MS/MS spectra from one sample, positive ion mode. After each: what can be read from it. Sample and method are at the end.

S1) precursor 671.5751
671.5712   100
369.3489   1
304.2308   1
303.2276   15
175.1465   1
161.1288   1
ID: Tentatively the lipid CE 18:2 (C45H76O2, [M+Na]+).
Peak assignments: 303.2276 C18H32NaO2+ | 671.5712 precursor

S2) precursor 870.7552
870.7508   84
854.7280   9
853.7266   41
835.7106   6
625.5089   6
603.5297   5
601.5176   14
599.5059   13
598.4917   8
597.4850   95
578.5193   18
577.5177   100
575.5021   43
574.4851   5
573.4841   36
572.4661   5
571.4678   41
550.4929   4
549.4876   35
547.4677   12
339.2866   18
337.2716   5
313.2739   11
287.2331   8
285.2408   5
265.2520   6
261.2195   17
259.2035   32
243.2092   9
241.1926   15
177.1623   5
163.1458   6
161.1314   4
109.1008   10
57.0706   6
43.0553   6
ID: Tentative composition C53H101NNaO6+. This ion alone may not settle the call.
Peak assignments: 43.0553 C3H7+ | 57.0706 C4H9+ | 109.1008 C8H13+ | 161.1314 C12H17+ | 285.2408 C17H33O3+ | 287.2331 C18H32NaO+ | 313.2739 C19H37O3+ | 571.4678 C35H64NaO4+ | 572.4661 C34H63NNaO4+ | 597.4850 C37H66NaO4+ | 853.7266 C53H98NaO6+ (loss of NH3) | 870.7508 precursor

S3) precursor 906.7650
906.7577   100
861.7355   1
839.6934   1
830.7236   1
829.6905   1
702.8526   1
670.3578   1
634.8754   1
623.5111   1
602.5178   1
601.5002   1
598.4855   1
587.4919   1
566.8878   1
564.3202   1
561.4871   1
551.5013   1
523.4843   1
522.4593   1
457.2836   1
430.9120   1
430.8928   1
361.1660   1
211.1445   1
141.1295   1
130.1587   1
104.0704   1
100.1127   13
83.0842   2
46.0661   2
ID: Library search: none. Formula: undetermined. Small ions: 130.1587 C8H20N+, 104.0704 C4H10NO2+, 100.1127 C6H14N+, 83.0842 C6H11+, 46.0661 C2H8N+.

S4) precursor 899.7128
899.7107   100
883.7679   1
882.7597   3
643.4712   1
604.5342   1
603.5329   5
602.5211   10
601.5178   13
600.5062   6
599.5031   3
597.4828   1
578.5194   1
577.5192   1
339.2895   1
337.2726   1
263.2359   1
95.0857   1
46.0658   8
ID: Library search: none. Formula: undetermined. Small ions: 95.0857 C7H11+, 46.0658 C2H8N+.

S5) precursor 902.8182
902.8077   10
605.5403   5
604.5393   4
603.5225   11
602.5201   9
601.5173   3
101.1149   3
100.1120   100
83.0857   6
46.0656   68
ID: Tentative composition C57H108NO6+.
Peak assignments: 83.0857 C6H11+ | 902.8077 precursor

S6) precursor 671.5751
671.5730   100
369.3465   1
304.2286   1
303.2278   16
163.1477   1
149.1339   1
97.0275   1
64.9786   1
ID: Tentatively the lipid CE 18:2 (C45H76O2, [M+Na]+).
Peak assignments: 97.0275 C5H5O2+ | 303.2278 C18H32NaO2+ | 671.5730 precursor

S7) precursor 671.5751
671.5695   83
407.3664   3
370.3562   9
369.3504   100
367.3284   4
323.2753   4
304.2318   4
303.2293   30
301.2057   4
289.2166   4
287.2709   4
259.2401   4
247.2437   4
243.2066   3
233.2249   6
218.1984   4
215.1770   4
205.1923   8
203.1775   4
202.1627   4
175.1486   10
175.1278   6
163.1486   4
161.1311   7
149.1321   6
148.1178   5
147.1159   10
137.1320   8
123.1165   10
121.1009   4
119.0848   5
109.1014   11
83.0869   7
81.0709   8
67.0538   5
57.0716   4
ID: Tentatively the lipid CE 20:5 (C47H74O2, [M+H]+).
Peak assignments: 67.0538 C5H7+ | 81.0709 C6H9+ | 109.1014 C8H13+ | 119.0848 C9H11+ | 123.1165 C9H15+ | 137.1320 C10H17+ | 147.1159 C11H15+ | 149.1321 C11H17+ | 161.1311 C12H17+ | 163.1486 C12H19+ | 175.1486 C13H19+ | 203.1775 C15H23+ | 215.1770 C16H23+ | 233.2249 C17H29+ | 303.2293 C20H31O2+ | 369.3504 C27H45+ | 671.5695 precursor

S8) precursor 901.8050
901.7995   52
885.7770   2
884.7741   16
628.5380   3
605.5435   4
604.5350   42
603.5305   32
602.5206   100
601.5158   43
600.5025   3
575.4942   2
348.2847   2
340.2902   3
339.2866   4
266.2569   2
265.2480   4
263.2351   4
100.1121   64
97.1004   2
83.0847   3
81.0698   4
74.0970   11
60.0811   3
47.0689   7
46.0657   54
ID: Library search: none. Formula: undetermined. Precursor loses NH3 to 884.7741. Small ions: 100.1121 C6H14N+, 74.0970 C4H12N+, 46.0657 C2H8N+.

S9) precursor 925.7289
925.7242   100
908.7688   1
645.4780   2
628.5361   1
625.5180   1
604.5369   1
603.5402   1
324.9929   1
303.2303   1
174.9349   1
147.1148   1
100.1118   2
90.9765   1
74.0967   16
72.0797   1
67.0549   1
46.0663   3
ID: Composition C59H98NaO6+; not identified further. This ion alone may not settle the call.

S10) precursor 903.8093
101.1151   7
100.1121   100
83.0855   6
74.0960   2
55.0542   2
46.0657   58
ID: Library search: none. Formula: undetermined. Small ions: 100.1121 C6H14N+, 83.0855 C6H11+, 46.0657 C2H8N+.

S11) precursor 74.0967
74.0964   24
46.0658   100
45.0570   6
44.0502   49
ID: Composition C4H12N+; not identified further. Possibly formed in the source.
Peak assignments: 44.0502 C2H6N+ (loss of C2H6) | 46.0658 C2H8N+ (loss of C2H4) | 74.0964 precursor

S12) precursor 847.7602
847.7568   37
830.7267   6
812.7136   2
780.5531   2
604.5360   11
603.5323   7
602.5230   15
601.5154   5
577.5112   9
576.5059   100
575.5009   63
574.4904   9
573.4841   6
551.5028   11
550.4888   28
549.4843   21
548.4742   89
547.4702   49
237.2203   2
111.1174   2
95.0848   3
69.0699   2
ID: Tentative composition C53H100NO6+.

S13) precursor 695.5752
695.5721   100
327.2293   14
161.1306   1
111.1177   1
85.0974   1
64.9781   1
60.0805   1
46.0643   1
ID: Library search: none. Formula: undetermined. Small ions: 111.1177 C8H15+, 60.0805 C3H10N+.

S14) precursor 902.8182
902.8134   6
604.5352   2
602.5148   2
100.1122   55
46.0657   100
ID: Tentative composition C57H108NO6+.

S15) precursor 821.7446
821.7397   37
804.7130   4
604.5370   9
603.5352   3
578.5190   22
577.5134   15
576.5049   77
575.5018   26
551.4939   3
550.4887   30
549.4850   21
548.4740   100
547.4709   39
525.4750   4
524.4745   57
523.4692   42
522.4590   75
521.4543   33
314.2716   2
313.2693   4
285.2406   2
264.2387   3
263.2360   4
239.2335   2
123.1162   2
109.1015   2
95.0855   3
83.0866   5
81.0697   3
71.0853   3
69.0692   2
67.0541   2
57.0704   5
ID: Tentative composition C51H98NO6+.

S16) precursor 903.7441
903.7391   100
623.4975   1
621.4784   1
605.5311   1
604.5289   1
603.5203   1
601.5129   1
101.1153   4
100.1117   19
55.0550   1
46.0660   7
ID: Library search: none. Formula: undetermined. Small ions: 100.1117 C6H14N+, 46.0660 C2H8N+.

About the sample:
Source: Homo sapiens
MS platform: 6545 Q-TOF LC/MS
Dataset: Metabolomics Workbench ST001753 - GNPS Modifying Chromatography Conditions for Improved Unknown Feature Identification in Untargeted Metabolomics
Keywords: GNPS
Repository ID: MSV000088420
